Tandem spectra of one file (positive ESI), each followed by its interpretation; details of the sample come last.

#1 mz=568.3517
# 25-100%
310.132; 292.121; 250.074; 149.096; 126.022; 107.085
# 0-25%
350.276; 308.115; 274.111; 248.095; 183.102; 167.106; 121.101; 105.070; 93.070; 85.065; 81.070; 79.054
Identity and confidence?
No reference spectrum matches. No formula scored well. By mass alone: 149.096 C10H13O+, 107.085 C8H11+, 105.070 C8H9+, 93.070 C7H9+, 85.065 C5H9O+, 81.070 C6H9+, 79.054 C6H7+. Elutes at 298 s.

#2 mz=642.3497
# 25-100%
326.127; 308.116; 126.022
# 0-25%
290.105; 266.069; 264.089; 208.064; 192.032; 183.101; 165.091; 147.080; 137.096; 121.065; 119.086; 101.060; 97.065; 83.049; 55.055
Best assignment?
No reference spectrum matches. No formula scored well. By mass alone: 137.096 C9H13O+, 121.065 C8H9O+, 119.086 C9H11+, 101.060 C5H9O2+, 83.049 C5H7O+, 55.055 C4H7+. Elutes at 276 s.

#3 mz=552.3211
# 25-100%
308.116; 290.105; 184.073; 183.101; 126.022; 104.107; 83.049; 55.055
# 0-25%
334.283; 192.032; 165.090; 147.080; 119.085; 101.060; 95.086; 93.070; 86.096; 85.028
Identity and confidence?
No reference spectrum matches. No formula scored well. By mass alone: 119.085 C9H11+, 104.107 C5H14NO+, 101.060 C5H9O2+, 95.086 C7H11+, 93.070 C7H9+, 86.096 C5H12N+, 85.028 C4H5O2+, 83.049 C5H7O+, 55.055 C4H7+. Commonly read as 104.107 (choline), though other structures fit. Elutes at 268 s.

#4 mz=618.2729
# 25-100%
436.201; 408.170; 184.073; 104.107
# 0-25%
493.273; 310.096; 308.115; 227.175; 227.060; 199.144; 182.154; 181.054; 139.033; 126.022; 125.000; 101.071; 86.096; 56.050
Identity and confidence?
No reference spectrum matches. No formula scored well. By mass alone: 104.107 C5H14NO+, 101.071 C4H9N2O+, 86.096 C5H12N+, 56.050 C3H6N+. Commonly read as 104.107 (choline), though other structures fit. Elutes at 279 s.

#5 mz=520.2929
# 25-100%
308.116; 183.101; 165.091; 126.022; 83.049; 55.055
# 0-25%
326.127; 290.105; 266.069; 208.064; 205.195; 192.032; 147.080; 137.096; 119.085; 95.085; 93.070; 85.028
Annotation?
Tentative composition C25H46NO8S+. Elutes at 307 s.
Fragment ions: 326.127 = C12H24NO7S+; 308.116 = C12H22NO6S+; 290.105 = C12H20NO5S+; 266.069 = C9H16NO6S+; 208.064 = C7H14NO4S+; 205.195 = C15H25+; 192.032 = C6H10NO4S+; 183.101 = C10H15O3+; 165.091 = C10H13O2+; 147.080 = C10H11O+; 137.096 = C9H13O+; 126.022 = C2H8NO3S+; 119.085 = C9H11+; 95.085 = C7H11+; 93.070 = C7H9+; 85.028 = C4H5O2+; 83.049 = C5H7O+; 55.055 = C4H7+

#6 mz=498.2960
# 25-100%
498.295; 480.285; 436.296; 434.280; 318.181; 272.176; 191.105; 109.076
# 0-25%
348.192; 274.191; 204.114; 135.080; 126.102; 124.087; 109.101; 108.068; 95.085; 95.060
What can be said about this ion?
Likely formula C28H39N3O5 ([M+H]+, ion C28H40N3O5+). Elutes at 317 s.
Fragment ions: 498.295 = precursor; 480.285 = C28H38N3O4+ loss of H2O; 436.296 = C27H38N3O2+ loss of CH2O3; 434.280 = C27H36N3O2+ loss of CH2O2 + H2O; 348.192 = C18H26N3O4+; 318.181 = C17H24N3O3+; 274.191 = C16H24N3O+; 272.176 = C16H22N3O+; 204.114 = C11H14N3O+; 191.105 = C10H13N3O+•; 135.080 = C9H11O+; 126.102 = C6H12N3+; 124.087 = C6H10N3+; 109.101 = C8H13+; 109.076 = C6H9N2+; 108.068 = C6H8N2+•; 95.085 = C7H11+; 95.060 = C5H7N2+

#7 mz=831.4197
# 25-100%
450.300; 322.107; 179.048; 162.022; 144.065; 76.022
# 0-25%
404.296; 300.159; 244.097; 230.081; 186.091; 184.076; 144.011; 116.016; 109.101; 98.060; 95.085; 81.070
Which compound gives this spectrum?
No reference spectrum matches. No formula scored well. By mass alone: 144.065 C6H10NO3+, 109.101 C8H13+, 98.060 C5H8NO+, 95.085 C7H11+, 81.070 C6H9+. Elutes at 316 s.

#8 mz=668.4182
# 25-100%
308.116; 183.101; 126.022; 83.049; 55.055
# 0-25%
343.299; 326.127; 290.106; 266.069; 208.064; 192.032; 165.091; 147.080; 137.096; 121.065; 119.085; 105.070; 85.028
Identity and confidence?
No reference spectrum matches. Formula candidates: C36H62NO8S+ 0.71. Top candidate: [M+H]+ of C36H61NO8S. If C36H62NO8S+: peaks explained: 343.299 C24H39O+, 326.127 C12H24NO7S+, 308.116 C12H22NO6S+, 290.106 C12H20NO5S+, 266.069 C9H16NO6S+, 208.064 C7H14NO4S+, 192.032 C6H10NO4S+, 183.101 C10H15O3+, 165.091 C10H13O2+, 147.080 C10H11O+, 137.096 C9H13O+, 126.022 C2H8NO3S+, 121.065 C8H9O+, 119.085 C9H11+, 105.070 C8H9+, 85.028 C4H5O2+, 83.049 C5H7O+, 55.055 C4H7+. Elutes at 314 s.

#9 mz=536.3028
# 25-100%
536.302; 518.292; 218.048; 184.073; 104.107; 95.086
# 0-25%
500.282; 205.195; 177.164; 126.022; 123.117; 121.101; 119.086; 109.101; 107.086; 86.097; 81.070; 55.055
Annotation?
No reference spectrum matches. Formula candidates: C29H46NO6S+ 0.82. If C29H46NO6S+: fragments: 518.292 C29H44NO5S+, 500.282 C29H42NO4S+, 218.048 C8H12NO4S+, 205.195 C15H25+, 177.164 C13H21+, 126.022 C2H8NO3S+, 119.086 C9H11+, 109.101 C8H13+, 107.086 C8H11+, 104.107 C5H14NO+, 95.086 C7H11+, 86.097 C5H12N+, 81.070 C6H9+, 55.055 C4H7+. Mass differences fit H2O to 518.292, 2 H2O to 500.282. Elutes at 317 s.

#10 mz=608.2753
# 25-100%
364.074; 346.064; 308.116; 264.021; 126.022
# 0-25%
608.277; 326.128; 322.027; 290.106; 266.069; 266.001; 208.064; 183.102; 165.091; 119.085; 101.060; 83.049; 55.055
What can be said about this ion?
Tentative composition C36H38N3O6+. Elutes at 274 s.
Fragment ions: 608.277 = precursor; 326.128 = C21H16N3O+; 308.116 = C18H16N2O3+•; 290.106 = C18H14N2O2+•; 266.069 = C15H10N2O3+•; 208.064 = C13H8N2O+•; 183.102 = C10H15O3+; 165.091 = C10H13O2+; 119.085 = C9H11+; 101.060 = C5H9O2+; 83.049 = C5H7O+; 55.055 = C4H7+

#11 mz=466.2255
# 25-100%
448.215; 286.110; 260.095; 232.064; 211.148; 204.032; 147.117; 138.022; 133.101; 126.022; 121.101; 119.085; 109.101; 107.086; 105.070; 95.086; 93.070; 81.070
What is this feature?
Tentative composition C24H36NO6S+. Elutes at 286 s.
Fragment ions: 448.215 = C24H34NO5S+ loss of H2O; 286.110 = C13H20NO4S+; 260.095 = C11H18NO4S+; 232.064 = C9H14NO4S+; 211.148 = C16H19+; 204.032 = C7H10NO4S+; 147.117 = C11H15+; 138.022 = C3H8NO3S+; 126.022 = C2H8NO3S+; 119.085 = C9H11+; 109.101 = C8H13+; 107.086 = C8H11+; 105.070 = C8H9+; 95.086 = C7H11+; 93.070 = C7H9+; 81.070 = C6H9+

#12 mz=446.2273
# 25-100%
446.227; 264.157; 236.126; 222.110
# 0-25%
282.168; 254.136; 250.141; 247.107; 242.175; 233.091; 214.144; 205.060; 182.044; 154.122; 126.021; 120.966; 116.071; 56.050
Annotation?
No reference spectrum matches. Formula candidates: C19H38NNaO7P+ 0.39. By mass alone: 116.071 C5H10NO2+, 56.050 C3H6N+. Elutes at 294 s.

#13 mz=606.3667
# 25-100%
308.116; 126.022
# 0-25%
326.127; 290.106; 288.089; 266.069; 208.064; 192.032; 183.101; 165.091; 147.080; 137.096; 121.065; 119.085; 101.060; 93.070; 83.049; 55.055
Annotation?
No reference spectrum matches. No formula scored well. By mass alone: 137.096 C9H13O+, 121.065 C8H9O+, 119.085 C9H11+, 101.060 C5H9O2+, 93.070 C7H9+, 83.049 C5H7O+, 55.055 C4H7+. Elutes at 311 s.

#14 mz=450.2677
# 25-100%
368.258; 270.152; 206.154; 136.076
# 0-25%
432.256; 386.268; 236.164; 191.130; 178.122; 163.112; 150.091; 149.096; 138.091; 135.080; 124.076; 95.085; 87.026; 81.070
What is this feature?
Likely formula C25H39NO4S ([M+H]+, ion C25H40NO4S+). Elutes at 316 s.
Fragment ions: 432.256 = C25H38NO3S+ loss of H2O; 386.268 = C24H36NO3+ loss of CH4OS; 368.258 = C24H34NO2+ loss of CH6O2S; 270.152 = C14H24NO2S+; 236.164 = C14H22NO2+; 206.154 = C13H20NO+; 178.122 = C11H16NO+; 163.112 = C11H15O+; 150.091 = C9H12NO+; 149.096 = C10H13O+; 136.076 = C8H10NO+; 135.080 = C9H11O+; 95.085 = C7H11+; 87.026 = C4H7S+; 81.070 = C6H9+

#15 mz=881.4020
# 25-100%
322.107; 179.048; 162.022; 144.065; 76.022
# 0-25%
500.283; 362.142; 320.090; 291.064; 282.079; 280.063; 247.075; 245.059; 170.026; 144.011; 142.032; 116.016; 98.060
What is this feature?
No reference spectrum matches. No formula scored well. By mass alone: 144.065 C6H10NO3+, 98.060 C5H8NO+. Elutes at 293 s.

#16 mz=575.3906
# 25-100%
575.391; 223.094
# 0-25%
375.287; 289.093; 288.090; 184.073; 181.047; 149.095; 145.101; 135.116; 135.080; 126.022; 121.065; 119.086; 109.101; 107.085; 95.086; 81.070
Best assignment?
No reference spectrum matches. No formula scored well. By mass alone: 119.086 C9H11+, 109.101 C8H13+, 95.086 C7H11+, 81.070 C6H9+. Elutes at 307 s.

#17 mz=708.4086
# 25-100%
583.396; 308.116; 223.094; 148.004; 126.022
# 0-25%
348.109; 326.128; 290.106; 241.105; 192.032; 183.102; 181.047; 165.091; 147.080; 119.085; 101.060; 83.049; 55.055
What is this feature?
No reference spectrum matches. No formula scored well. By mass alone: 165.091 C10H13O2+, 119.085 C9H11+, 101.060 C5H9O2+, 83.049 C5H7O+, 55.055 C4H7+. Elutes at 317 s.

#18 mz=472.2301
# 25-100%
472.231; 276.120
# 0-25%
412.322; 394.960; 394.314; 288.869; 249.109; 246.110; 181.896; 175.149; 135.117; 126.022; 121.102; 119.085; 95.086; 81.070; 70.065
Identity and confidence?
Tentative composition C24H35NNaO7+. Elutes at 288 s.
Fragment ions: 472.231 = precursor; 276.120 = C13H19NNaO4+; 249.109 = C12H18NaO4+; 246.110 = C12H17NNaO3+; 175.149 = C13H19+; 119.085 = C9H11+; 95.086 = C7H11+; 81.070 = C6H9+; 70.065 = C4H8N+

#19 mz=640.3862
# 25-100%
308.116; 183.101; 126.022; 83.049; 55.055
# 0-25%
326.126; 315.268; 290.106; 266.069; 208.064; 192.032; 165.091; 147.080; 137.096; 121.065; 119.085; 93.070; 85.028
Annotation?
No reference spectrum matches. No formula scored well. By mass alone: 137.096 C9H13O+, 121.065 C8H9O+, 119.085 C9H11+, 93.070 C7H9+, 85.028 C4H5O2+, 83.049 C5H7O+, 55.055 C4H7+. Elutes at 302 s.

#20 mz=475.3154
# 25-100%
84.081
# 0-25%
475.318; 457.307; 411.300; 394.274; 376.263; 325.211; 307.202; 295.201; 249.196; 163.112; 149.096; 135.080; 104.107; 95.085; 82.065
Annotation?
Tentative composition C27H43N2O5+. Elutes at 308 s.
Fragment ions: 475.318 = precursor; 457.307 = C27H41N2O4+ loss of H2O; 394.274 = C26H36NO2+ loss of CH7NO3; 295.201 = C16H27N2O3+; 249.196 = C15H25N2O+; 163.112 = C11H15O+; 135.080 = C9H11O+; 84.081 = C5H10N+

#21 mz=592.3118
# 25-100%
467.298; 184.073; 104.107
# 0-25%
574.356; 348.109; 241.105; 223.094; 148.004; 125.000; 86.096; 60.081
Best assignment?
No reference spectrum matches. No formula scored well. By mass alone: 104.107 C5H14NO+, 86.096 C5H12N+, 60.081 C3H10N+. Commonly read as 104.107 (choline), though other structures fit. Elutes at 273 s.

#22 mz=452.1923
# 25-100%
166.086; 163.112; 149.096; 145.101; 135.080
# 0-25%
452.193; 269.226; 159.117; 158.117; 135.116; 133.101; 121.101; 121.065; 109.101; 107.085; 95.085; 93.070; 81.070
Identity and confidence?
Likely formula C23H33NO4S2 ([M+H]+, ion C23H34NO4S2+). Elutes at 296 s.
Fragment ions: 452.193 = precursor; 269.226 = C20H29+; 166.086 = C9H12NO2+; 163.112 = C11H15O+; 159.117 = C12H15+; 158.117 = C8H16NO2+; 149.096 = C10H13O+; 145.101 = C11H13+; 135.080 = C9H11O+; 121.065 = C8H9O+; 109.101 = C8H13+; 107.085 = C8H11+; 95.085 = C7H11+; 93.070 = C7H9+; 81.070 = C6H9+
Possible structures for C23H33NO4S2 [M+H]+ (probability): CC(O)(CC=CC1CCC(=O)C1CCSc1nc(C(=O)O)cs1)CC1CCCCC1: 0.43; CC(O)(CC=CC1CCC(=O)C1CCSc1nc(C(=O)O)cs1)CCC1CCCC1: 0.05; CCC(O)(C=CC1CCC(=O)C1CCSc1nc(C(=O)O)cs1)CC1CCCCC1: 0.04; none of these: 0.48

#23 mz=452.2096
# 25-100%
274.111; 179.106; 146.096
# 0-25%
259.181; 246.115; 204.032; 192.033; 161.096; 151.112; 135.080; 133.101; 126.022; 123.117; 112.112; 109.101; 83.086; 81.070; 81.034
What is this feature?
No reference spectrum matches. Formula candidates: C23H34NO6S+ 0.61; C26H31ClN3O2+ 0.09. If C23H34NO6S+: fragment formulas: 274.111 C12H20NO4S+, 246.115 C11H20NO3S+, 204.032 C7H10NO4S+, 192.033 C6H10NO4S+, 179.106 C11H15O2+, 161.096 C11H13O+, 151.112 C10H15O+, 146.096 C10H12N+, 135.080 C9H11O+, 126.022 C2H8NO3S+, 112.112 C7H14N+, 109.101 C8H13+, 83.086 C6H11+, 81.070 C6H9+, 81.034 C5H5O+. Elutes at 284 s.

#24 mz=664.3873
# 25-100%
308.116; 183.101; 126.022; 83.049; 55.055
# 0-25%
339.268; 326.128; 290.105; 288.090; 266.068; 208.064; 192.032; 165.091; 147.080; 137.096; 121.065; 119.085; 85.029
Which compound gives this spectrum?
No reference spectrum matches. No formula scored well. By mass alone: 137.096 C9H13O+, 121.065 C8H9O+, 119.085 C9H11+, 85.029 C4H5O2+, 83.049 C5H7O+, 55.055 C4H7+. Elutes at 291 s.

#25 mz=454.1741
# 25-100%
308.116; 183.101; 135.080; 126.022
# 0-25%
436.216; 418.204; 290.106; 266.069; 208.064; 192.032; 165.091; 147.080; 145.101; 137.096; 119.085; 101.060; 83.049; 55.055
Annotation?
Tentative composition C18H32NO10S+. Elutes at 291 s.
Fragment ions: 308.116 = C12H22NO6S+; 290.106 = C12H20NO5S+; 266.069 = C9H16NO6S+; 208.064 = C7H14NO4S+; 192.032 = C6H10NO4S+; 183.101 = C10H15O3+; 165.091 = C10H13O2+; 147.080 = C10H11O+; 145.101 = C11H13+; 137.096 = C9H13O+; 135.080 = C9H11O+; 126.022 = C2H8NO3S+; 119.085 = C9H11+; 101.060 = C5H9O2+; 83.049 = C5H7O+; 55.055 = C4H7+

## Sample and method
Source given for the study: environmental samples
MS platform: Q Exactive
Study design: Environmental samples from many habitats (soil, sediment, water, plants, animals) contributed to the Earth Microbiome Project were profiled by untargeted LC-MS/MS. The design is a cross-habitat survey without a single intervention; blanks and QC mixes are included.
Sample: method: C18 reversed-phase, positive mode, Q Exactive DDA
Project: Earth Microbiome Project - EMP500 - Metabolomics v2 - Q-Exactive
